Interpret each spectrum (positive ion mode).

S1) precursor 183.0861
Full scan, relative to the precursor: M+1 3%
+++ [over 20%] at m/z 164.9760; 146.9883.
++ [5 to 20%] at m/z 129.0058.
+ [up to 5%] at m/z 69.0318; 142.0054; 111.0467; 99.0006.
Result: Best ion formula, uncertain: C6H15O6+. This scan alone may not settle the call. Much of the strong signal is not assigned to this ion. RT 64.9 min. Collision energy 35.

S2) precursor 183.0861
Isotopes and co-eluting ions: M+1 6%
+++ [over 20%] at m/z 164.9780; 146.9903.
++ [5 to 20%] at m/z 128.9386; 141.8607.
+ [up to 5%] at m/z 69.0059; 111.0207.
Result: Best ion formula, uncertain: C6H15O6+. Much of the strong signal is not assigned to this ion. RT 65.4 min. Collision energy 35.

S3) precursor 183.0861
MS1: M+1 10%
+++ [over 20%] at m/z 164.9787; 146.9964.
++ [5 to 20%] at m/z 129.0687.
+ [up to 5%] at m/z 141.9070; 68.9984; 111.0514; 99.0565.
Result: Best ion formula, uncertain: C6H15O6+. Much of the strong signal is not assigned to this ion. RT 64.8 min. Collision energy 35.

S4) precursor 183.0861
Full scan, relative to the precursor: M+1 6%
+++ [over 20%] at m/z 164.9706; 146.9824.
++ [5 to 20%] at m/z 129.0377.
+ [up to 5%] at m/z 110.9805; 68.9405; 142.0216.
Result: Best ion formula, uncertain: C6H15O6+. Much of the strong signal is not assigned to this ion. RT 60.9 min. Collision energy 35.

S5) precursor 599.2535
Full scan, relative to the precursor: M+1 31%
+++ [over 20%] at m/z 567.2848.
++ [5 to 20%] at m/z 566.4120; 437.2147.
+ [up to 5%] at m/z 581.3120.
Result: Candidate ion formulas, none certain: C33H38F3N2O3S+ (score 0.41, explains 57%). RT 65.0 min. Collision energy 35.

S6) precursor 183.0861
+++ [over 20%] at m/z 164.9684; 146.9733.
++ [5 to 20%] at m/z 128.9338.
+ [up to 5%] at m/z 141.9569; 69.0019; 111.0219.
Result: Best ion formula, uncertain: C6H15O6+. Much of the strong signal is not assigned to this ion. RT 57.8 min. Collision energy 35.

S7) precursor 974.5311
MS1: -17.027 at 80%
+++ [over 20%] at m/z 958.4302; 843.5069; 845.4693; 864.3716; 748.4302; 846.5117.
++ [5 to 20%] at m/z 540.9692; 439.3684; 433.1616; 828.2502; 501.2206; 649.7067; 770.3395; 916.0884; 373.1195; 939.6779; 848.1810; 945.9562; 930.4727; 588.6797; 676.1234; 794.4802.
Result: Best ion formula, uncertain: C48H80NO19+. Much of the strong signal is not assigned to this ion. RT 64.8 min. Collision energy 35.

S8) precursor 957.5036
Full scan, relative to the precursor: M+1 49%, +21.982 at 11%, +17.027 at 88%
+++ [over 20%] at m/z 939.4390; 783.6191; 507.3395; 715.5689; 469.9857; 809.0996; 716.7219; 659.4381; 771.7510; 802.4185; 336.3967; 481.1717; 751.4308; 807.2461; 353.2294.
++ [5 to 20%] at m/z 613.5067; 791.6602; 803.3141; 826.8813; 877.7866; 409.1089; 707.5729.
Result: Best ion formula, uncertain: C48H77O19+. Much of the strong signal is not assigned to this ion. RT 64.6 min. Collision energy 35.

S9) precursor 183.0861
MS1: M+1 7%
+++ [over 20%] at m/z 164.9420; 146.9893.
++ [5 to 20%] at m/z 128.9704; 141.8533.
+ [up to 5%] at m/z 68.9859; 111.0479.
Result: Likely inorganic or metal-containing ion. This scan alone may not settle the call. (p = 0.78). RT 55.4 min. Collision energy 35.

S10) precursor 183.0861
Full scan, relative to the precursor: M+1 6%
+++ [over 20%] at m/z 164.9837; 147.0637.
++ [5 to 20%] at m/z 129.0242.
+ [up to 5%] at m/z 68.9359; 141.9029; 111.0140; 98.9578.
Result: Best ion formula, uncertain: C6H15O6+. Much of the strong signal is not assigned to this ion. RT 58.7 min. Collision energy 35.

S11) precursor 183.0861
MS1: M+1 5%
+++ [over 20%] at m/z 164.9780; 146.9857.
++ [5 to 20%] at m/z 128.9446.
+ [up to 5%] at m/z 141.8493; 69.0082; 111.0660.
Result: Best ion formula, uncertain: C6H15O6+. Much of the strong signal is not assigned to this ion. RT 60.8 min. Collision energy 35.

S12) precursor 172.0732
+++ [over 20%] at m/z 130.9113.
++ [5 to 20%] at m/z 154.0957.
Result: Best ion formula, uncertain: C4H15NO4P+. Much of the strong signal is not assigned to this ion. RT 56.0 min. Collision energy 35.

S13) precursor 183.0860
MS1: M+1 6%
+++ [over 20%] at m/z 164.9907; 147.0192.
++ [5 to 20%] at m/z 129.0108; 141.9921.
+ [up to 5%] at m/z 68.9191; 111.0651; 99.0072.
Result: Best ion formula, uncertain: C6H15O6+. Much of the strong signal is not assigned to this ion. RT 54.8 min. Collision energy 35.

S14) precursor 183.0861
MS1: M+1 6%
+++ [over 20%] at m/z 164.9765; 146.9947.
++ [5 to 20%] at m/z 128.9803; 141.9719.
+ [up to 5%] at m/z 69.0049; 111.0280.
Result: Best ion formula, uncertain: C6H15O6+. Much of the strong signal is not assigned to this ion. RT 67.9 min. Collision energy 35.

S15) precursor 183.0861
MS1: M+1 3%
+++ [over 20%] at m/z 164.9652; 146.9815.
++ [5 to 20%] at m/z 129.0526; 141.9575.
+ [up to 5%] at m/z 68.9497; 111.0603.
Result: Best ion formula, uncertain: C6H15O6+. Much of the strong signal is not assigned to this ion. RT 56.1 min. Collision energy 35.

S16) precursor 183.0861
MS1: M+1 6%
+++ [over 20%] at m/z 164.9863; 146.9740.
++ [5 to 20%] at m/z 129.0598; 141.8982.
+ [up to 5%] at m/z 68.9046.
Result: Best ion formula, uncertain: C6H15O6+. This scan alone may not settle the call. Much of the strong signal is not assigned to this ion. RT 65.5 min. Collision energy 35.

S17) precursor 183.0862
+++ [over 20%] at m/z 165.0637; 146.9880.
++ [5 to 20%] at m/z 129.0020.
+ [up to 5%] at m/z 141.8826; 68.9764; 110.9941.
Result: Best ion formula, uncertain: C6H15O6+. Much of the strong signal is not assigned to this ion. RT 67.2 min. Collision energy 35.

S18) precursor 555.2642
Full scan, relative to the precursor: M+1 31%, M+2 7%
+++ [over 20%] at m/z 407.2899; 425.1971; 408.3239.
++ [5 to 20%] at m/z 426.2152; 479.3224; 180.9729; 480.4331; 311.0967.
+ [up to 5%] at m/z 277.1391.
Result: Candidate ion formulas, none certain: C26H43N4O5S2+ (score 0.23, explains 86%). RT 69.4 min. Collision energy 35.

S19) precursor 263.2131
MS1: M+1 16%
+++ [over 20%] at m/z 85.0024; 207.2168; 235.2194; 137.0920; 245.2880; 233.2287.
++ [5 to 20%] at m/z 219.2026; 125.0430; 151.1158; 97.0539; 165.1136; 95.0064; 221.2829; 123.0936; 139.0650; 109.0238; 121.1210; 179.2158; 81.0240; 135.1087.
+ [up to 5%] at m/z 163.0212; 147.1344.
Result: Neutral losses: CO to 235.2194. RT 62.3 min. Collision energy 35.

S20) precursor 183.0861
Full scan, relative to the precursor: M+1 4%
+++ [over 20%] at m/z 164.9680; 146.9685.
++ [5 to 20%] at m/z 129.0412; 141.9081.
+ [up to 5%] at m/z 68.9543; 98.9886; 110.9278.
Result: Likely inorganic or metal-containing ion. This scan alone may not settle the call. (p = 0.78). RT 55.5 min. Collision energy 35.

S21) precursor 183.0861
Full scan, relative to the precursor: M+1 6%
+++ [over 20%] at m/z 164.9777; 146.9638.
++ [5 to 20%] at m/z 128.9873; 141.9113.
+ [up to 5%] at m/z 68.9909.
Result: Likely inorganic or metal-containing ion. (p = 0.80). RT 68.1 min. Collision energy 35.

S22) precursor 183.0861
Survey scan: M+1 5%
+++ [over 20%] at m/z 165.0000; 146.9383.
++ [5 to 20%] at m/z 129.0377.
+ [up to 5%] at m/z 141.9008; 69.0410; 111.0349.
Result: Best ion formula, uncertain: C6H15O6+. This scan alone may not settle the call. Much of the strong signal is not assigned to this ion. RT 58.8 min. Collision energy 35.

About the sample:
Listed for the study as a whole: Petroselinum crispum, blank sample
Instrument: LTQ-FT (Thermo Fisher Scientific)
Sample: tissue: root; cultivar: Paramount; treatment: cultivation shelf grown, 15N labeled; organism: Petroselinum crispum
Project: LC-MS analysis of parsley
Accession: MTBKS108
